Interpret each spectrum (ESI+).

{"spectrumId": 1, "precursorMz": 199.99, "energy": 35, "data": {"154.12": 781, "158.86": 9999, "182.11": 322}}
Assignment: Likely inorganic or metal-containing ion. RT = 308 s

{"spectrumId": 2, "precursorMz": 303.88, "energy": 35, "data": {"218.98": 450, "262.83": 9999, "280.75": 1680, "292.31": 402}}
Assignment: Likely inorganic or metal-containing ion. RT = 309 s

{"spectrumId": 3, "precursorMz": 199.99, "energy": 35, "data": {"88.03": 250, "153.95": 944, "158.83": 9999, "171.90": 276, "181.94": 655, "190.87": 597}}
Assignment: Likely inorganic or metal-containing ion. RT = 310 s

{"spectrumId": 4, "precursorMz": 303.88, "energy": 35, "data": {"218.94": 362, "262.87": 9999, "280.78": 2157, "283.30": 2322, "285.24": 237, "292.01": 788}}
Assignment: Likely inorganic or metal-containing ion. RT = 312 s

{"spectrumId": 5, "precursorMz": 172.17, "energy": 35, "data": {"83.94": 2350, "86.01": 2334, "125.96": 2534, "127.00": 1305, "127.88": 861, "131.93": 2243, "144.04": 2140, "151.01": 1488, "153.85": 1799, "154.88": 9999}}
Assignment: Best ion formula, uncertain: C10H22NO+. The spectrum may be mixed. RT = 313 s

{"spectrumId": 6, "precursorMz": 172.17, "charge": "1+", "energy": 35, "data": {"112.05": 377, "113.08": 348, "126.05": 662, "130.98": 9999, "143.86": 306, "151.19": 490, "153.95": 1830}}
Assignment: Best ion formula, uncertain: C10H22NO+. RT = 316 s

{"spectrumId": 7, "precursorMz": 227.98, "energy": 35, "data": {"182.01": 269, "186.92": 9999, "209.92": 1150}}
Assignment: Likely inorganic or metal-containing ion. RT = 335 s

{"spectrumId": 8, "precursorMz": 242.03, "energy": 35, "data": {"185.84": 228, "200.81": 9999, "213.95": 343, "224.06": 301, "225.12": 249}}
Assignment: Likely inorganic or metal-containing ion. RT = 337 s

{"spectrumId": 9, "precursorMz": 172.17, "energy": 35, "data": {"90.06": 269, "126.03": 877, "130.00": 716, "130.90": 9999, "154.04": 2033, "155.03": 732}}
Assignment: Best ion formula, uncertain: C10H22NO+. RT = 337 s

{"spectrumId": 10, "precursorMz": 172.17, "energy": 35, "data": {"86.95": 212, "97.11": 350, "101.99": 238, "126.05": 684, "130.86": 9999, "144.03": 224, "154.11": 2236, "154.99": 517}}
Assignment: Best ion formula, uncertain: C10H22NO+. RT = 339 s

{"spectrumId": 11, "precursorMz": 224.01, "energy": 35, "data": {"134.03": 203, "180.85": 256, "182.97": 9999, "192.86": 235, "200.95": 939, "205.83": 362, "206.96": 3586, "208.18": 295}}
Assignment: Likely inorganic or metal-containing ion. The spectrum may be mixed. RT = 347 s

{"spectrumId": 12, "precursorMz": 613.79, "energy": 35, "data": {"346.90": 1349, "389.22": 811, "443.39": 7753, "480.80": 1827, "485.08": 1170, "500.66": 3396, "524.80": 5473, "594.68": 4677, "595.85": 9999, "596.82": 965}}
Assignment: Likely inorganic or metal-containing ion. The spectrum may be mixed. RT = 349 s

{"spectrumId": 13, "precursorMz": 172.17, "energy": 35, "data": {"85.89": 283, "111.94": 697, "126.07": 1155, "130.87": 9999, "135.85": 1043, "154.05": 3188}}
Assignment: Best ion formula, uncertain: C10H22NO+. The spectrum may be mixed. RT = 364 s

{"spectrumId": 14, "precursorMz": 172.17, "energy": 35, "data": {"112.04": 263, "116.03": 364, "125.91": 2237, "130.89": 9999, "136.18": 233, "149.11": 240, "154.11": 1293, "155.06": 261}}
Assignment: Best ion formula, uncertain: C10H22NO+. RT = 368 s

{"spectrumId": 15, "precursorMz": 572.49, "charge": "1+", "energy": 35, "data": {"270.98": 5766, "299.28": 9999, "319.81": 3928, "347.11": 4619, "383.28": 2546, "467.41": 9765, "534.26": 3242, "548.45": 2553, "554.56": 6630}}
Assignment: Best ion formula, uncertain: C33H66NO6+. RT = 372 s

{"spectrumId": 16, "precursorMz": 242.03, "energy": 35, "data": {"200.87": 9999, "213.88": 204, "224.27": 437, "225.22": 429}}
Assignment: Likely inorganic or metal-containing ion. RT = 385 s

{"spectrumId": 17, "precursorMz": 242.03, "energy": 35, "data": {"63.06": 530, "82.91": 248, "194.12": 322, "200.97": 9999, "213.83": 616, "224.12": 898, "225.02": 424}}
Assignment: Likely inorganic or metal-containing ion. RT = 387 s

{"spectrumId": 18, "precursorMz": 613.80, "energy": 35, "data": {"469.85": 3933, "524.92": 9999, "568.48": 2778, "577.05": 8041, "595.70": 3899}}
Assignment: Likely inorganic or metal-containing ion. The spectrum may be mixed. RT = 399 s

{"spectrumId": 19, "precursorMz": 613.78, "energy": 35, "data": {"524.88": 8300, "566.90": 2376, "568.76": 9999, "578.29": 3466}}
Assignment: Likely inorganic or metal-containing ion. The spectrum may be mixed. RT = 403 s

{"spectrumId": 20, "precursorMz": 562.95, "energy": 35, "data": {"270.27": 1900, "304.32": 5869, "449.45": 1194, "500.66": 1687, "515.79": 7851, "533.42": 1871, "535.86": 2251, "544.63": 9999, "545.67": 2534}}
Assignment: Likely inorganic or metal-containing ion. RT = 407 s

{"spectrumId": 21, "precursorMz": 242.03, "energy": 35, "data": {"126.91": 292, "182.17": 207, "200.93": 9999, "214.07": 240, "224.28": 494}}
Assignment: Likely inorganic or metal-containing ion. RT = 410 s

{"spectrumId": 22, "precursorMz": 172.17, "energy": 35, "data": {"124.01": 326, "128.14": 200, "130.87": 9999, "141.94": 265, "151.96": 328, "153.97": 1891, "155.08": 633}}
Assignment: Best ion formula, uncertain: C10H22NO+. RT = 424 s

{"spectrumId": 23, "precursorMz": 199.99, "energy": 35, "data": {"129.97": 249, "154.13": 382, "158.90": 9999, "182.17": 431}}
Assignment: Likely inorganic or metal-containing ion. The spectrum may be mixed. RT = 438 s

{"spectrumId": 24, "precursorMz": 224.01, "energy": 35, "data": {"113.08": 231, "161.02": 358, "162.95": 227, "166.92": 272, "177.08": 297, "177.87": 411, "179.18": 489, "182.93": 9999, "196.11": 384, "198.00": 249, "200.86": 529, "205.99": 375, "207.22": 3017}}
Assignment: Likely inorganic or metal-containing ion. This scan alone may not settle the call. RT = 439 s

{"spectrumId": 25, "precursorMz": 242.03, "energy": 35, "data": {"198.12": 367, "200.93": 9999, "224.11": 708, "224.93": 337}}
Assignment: Likely inorganic or metal-containing ion. RT = 440 s

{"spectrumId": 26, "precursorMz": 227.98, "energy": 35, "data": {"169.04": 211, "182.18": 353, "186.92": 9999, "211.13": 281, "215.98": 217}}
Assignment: Likely inorganic or metal-containing ion. RT = 446 s

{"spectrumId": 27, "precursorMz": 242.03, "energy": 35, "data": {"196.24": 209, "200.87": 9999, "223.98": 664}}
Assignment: Likely inorganic or metal-containing ion. RT = 464 s

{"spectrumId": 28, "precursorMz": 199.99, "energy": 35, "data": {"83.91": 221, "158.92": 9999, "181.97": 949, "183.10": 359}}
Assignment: Likely inorganic or metal-containing ion. RT = 475 s

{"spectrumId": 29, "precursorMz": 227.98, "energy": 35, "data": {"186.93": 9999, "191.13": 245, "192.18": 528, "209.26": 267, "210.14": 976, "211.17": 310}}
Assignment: Likely inorganic or metal-containing ion. This scan alone may not settle the call. RT = 484 s

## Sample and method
Listed for the study as a whole: food metagenome, blank sample
MS platform: LTQ-FT (Thermo Fisher Scientific)
Run details: food: Cheeses (processed); organism: food metagenome
Dataset: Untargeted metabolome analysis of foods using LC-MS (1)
